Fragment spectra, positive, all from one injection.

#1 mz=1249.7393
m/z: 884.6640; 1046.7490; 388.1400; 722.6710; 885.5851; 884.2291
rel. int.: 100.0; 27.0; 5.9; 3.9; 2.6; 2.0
annotation: C46H94NO14+; -; -; -; -; -
Interpretation: Tentatively CCCCCCCCCCCCCC=CC(O)C(COC1OC(CO)C(OC2OC(CO)C(OC3OC(CO)C(O)C(O)C3NC(C)=O)C(OC3OC(CO)C(O)C(O)C3O)C2O)C(O)C1O)NC(=O)CCCCCCCCCCCCCCC or a related isomer (C60H110N2O23, [M+Na]+). Likely class: Sphingolipids. A better scan would help confirm this. Observed at 1391 s.

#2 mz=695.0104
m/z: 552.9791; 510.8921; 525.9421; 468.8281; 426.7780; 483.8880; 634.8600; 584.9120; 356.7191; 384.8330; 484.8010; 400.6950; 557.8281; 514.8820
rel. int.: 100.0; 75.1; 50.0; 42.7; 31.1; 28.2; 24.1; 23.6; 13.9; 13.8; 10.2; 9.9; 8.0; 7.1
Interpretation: Likely inorganic or metal-containing ion. Observed at 1391 s.

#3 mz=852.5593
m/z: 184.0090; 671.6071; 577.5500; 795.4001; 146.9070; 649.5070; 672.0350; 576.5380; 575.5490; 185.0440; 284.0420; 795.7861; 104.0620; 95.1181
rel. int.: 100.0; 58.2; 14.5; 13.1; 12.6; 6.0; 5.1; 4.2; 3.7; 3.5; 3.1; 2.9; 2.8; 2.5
annotation: C3H6NO8+; -; -; -; -; -; -; -; -; -; -; -; -; -
Interpretation: Best ion formula, uncertain: C43H83NO13P+. Likely class: Glycerophospholipids. A better scan would help confirm this. Observed at 1391 s.

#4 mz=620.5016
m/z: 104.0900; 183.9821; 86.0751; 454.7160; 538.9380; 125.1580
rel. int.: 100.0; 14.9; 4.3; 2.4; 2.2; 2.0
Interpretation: Best ion formula, uncertain: C34H71NO6P+. A better scan would help confirm this. Some main peaks are unassigned, so the spectrum may be mixed. Observed at 1392 s.

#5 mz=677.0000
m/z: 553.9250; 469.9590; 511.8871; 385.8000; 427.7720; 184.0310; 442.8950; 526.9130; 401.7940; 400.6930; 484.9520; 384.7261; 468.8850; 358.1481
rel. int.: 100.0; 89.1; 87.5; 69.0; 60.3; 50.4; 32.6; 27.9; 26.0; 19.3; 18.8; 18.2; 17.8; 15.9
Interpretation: Likely inorganic or metal-containing ion. Observed at 1392 s.

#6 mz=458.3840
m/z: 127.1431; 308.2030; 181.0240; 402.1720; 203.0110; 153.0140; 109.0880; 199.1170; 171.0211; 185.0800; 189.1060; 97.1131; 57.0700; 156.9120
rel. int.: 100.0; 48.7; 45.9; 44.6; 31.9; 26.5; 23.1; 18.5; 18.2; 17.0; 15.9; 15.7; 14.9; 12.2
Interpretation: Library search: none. Formula: undetermined. Observed at 1392 s.

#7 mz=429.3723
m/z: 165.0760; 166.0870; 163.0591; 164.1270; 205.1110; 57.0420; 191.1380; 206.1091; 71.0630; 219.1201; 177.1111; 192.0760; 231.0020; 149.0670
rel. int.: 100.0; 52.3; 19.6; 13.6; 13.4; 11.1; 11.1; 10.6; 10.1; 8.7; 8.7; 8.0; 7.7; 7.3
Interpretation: Best ion formula, uncertain: C29H49O2+. A better scan would help confirm this. Some main peaks are unassigned, so the spectrum may be mixed. Observed at 1392 s.

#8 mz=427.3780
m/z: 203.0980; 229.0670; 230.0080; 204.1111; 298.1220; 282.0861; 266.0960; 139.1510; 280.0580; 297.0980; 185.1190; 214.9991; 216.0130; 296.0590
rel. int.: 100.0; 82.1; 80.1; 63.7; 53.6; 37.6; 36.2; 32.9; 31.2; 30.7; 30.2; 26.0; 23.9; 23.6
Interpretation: Ion formula C26H51O4+; adduct and structure open. A better scan would help confirm this. Some main peaks are unassigned, so the spectrum may be mixed. Observed at 1392 s.

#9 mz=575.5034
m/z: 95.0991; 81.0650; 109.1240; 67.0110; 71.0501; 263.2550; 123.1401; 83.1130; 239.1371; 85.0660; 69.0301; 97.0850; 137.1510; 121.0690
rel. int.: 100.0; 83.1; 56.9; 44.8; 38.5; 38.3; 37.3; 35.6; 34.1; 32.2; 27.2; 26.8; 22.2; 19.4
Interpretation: Best ion formula, uncertain: C37H67O4+. Observed at 1392 s.

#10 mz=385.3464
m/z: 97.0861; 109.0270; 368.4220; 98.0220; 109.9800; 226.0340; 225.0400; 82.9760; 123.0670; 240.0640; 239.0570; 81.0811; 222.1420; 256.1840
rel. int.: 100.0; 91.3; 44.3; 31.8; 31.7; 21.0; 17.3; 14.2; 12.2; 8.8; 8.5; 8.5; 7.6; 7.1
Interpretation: Best ion formula, uncertain: C27H45O+. A better scan would help confirm this. Some main peaks are unassigned, so the spectrum may be mixed. Observed at 1392 s.

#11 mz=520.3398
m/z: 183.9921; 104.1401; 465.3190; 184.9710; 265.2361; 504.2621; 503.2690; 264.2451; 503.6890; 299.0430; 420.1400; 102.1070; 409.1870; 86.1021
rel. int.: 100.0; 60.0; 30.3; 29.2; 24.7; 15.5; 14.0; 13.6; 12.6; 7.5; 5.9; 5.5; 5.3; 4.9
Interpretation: Best ion formula, uncertain: C26H51NO7P+. Observed at 1393 s.

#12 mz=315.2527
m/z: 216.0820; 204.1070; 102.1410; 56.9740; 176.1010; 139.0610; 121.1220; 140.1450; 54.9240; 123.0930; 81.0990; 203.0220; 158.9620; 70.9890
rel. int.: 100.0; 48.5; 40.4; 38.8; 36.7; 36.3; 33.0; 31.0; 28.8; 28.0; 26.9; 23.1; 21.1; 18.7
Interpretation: Best ion formula, uncertain: C18H35O4+. A better scan would help confirm this. Some main peaks are unassigned, so the spectrum may be mixed. Observed at 1393 s.

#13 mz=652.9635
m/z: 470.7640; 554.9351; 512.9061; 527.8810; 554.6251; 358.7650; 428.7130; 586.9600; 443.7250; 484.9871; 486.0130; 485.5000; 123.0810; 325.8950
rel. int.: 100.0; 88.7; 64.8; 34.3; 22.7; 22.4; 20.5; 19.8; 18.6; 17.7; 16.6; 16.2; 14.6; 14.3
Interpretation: Likely inorganic or metal-containing ion. Observed at 1393 s.

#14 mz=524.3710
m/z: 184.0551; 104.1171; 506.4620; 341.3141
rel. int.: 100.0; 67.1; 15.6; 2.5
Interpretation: Ion formula C26H55NO7P+; adduct and structure open. A better scan would help confirm this. Some main peaks are unassigned, so the spectrum may be mixed. Observed at 1393 s.

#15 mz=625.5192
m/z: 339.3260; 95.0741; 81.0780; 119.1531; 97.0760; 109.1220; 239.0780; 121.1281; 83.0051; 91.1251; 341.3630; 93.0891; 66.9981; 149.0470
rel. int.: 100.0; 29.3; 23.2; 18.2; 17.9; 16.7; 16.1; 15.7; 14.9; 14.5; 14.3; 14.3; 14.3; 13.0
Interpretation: Best ion formula, uncertain: C41H69O4+. Observed at 1393 s.

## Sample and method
Organism or sample type: Homo sapiens
Acquired on: Orbitrap Eclipse
Material: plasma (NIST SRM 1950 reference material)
Method: MS/MS in quadrupole linear ion trap
Title: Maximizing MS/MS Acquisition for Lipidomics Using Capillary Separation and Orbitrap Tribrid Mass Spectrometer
Keywords: lipidomics, nanoLC, tribrid instrument
MassIVE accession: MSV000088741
